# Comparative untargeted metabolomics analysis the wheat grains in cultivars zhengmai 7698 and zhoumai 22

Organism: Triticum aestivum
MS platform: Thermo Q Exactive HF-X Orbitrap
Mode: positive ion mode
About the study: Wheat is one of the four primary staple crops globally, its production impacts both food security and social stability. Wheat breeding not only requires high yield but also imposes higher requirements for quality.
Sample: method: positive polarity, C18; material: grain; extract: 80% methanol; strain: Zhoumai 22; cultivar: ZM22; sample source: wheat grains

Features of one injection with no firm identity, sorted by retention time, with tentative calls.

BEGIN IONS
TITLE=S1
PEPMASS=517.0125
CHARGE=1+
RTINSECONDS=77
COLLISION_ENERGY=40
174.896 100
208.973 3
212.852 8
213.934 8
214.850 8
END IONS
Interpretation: Likely inorganic or metal-containing ion. Confidence 0.80.

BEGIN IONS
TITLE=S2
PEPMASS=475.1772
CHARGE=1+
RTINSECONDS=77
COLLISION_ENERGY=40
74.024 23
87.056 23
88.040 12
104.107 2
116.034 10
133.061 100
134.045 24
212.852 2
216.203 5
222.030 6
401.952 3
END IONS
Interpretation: Low-mass fragments fit 116.034 C4H6NO3+, 88.040 C3H6NO2+, 87.056 C3H7N2O+, 74.024 C2H4NO2+.

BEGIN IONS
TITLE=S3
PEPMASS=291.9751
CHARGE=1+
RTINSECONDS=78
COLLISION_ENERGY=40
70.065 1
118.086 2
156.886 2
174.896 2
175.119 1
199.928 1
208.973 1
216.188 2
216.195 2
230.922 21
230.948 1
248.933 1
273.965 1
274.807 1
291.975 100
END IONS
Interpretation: Likely inorganic or metal-containing ion. Confidence 0.80.

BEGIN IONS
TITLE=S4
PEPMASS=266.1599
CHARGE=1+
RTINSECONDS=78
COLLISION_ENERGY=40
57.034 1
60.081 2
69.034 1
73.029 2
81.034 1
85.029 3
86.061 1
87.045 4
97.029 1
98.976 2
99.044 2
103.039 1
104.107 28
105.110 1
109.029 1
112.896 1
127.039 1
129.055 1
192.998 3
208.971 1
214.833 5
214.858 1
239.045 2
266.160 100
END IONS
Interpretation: Fragments: 104.107 C5H14NO+, 87.045 C4H7O2+, 85.029 C4H5O2+. Ion C11H24NO6+, likely [M]+ of C11H24NO6; structure open. Likely class: Organooxygen compounds. Confidence 0.86.
Candidates for C11H24NO6 [M]+, with the chance of each: C[N+](C)(C)CCOC1OC(CO)C(O)C(O)C1O (0.52); C[N+](C)(C)CCOCC1OC(O)C(O)C(O)C1O (0.07); other (0.41)

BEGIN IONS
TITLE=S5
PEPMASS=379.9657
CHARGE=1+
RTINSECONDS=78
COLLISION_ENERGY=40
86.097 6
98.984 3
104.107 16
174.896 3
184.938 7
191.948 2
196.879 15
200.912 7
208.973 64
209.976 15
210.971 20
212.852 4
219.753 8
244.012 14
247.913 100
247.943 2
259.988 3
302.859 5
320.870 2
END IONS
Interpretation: Likely inorganic or metal-containing ion. Confidence 0.80.

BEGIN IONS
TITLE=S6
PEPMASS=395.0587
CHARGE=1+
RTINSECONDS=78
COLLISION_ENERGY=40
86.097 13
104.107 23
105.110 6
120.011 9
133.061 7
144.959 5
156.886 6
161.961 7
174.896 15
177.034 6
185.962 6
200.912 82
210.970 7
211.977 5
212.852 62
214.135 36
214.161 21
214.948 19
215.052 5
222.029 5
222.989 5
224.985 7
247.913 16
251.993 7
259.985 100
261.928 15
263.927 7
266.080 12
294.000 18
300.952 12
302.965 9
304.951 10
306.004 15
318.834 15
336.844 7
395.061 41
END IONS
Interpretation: Likely inorganic or metal-containing ion. Confidence 0.80.

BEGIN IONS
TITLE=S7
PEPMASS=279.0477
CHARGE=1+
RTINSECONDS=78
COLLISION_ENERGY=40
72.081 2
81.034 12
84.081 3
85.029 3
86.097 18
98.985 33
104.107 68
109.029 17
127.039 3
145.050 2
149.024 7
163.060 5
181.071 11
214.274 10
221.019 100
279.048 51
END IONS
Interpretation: Mass differences fit H3PO4 to 181.071, C6H12O6 to 98.985. Low-mass fragments fit 109.029 C6H5O2+, 81.034 C5H5O+.

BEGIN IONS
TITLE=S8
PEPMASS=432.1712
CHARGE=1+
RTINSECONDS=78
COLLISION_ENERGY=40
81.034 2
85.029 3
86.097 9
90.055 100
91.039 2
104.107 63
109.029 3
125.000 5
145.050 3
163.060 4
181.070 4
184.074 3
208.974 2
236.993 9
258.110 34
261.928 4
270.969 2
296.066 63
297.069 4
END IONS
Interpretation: Ion formula probably C15H30NO13+. Another ion of the same compound would help confirm this. Confidence 0.62.

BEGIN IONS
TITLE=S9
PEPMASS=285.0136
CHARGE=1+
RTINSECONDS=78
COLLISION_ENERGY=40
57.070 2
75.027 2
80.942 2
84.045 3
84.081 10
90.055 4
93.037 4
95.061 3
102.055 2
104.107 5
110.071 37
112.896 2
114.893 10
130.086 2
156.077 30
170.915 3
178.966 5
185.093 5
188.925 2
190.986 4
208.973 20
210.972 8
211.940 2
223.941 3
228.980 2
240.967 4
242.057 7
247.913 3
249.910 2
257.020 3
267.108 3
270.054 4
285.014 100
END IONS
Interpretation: Low-mass fragments fit 102.055 C4H8NO2+, 90.055 C3H8NO2+, 84.081 C5H10N+, 84.045 C4H6NO+, 57.070 C4H9+.

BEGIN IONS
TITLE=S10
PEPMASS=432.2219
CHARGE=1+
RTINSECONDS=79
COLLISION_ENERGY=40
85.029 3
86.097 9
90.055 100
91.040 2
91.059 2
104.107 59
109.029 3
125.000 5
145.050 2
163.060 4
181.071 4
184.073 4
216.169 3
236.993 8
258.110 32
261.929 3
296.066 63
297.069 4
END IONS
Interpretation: Low-mass fragments fit 104.107 C5H14NO+, 90.055 C3H8NO2+, 86.097 C5H12N+. The spectrum may be mixed.

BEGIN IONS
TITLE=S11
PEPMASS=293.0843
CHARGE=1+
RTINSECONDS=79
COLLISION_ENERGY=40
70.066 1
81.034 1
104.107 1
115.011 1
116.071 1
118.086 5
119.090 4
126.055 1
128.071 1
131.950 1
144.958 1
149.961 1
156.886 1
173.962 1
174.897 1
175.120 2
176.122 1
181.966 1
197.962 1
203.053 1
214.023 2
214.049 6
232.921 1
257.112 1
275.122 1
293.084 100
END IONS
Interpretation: Low-mass fragments fit 128.071 C6H10NO2+, 118.086 C5H12NO2+, 116.071 C5H10NO2+, 81.034 C5H5O+, 70.066 C4H8N+.

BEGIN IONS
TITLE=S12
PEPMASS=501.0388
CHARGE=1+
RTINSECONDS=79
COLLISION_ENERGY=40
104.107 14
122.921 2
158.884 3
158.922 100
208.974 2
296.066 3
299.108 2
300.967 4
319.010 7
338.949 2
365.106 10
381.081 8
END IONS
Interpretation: Likely inorganic or metal-containing ion. A better scan would help confirm this. Confidence 0.78.

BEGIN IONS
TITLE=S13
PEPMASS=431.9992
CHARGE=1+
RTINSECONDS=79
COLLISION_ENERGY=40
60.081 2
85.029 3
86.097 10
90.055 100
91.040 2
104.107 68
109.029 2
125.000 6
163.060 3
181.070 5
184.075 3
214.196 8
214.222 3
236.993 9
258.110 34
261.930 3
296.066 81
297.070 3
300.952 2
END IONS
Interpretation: Low-mass fragments fit 104.107 C5H14NO+, 90.055 C3H8NO2+, 86.097 C5H12N+. The spectrum may be mixed.

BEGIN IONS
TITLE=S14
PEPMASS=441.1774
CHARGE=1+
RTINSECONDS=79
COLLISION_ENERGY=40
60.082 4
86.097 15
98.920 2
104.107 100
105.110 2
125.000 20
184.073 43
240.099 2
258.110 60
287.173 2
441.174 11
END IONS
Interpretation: Low-mass fragments fit 104.107 C5H14NO+, 86.097 C5H12N+.

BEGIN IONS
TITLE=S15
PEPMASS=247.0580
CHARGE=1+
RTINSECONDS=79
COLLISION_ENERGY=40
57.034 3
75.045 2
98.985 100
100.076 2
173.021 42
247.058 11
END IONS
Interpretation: Main product ions: 173.021 C3H10O6P+, 98.985 H4O4P+. Likely glycero-3-phospho-(1'-glycerol), O=P(O)(OCC(O)CO)OCC(O)CO (C6H15O8P, [M+H]+). Confidence 0.72.
Candidates for C6H15O8P [M+H]+, with the chance of each: glycero-3-phospho-(1'-glycerol), O=P(O)(OCC(O)CO)OCC(O)CO (0.72); O=P(O)(OCC(O)CO)OC(CO)CO (0.04); other (0.24)

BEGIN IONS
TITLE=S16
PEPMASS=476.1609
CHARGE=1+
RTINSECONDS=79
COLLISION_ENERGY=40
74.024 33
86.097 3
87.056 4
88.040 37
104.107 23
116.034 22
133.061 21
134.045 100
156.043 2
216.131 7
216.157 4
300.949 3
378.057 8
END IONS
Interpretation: Low-mass fragments fit 116.034 C4H6NO3+, 104.107 C5H14NO+, 88.040 C3H6NO2+, 74.024 C2H4NO2+.
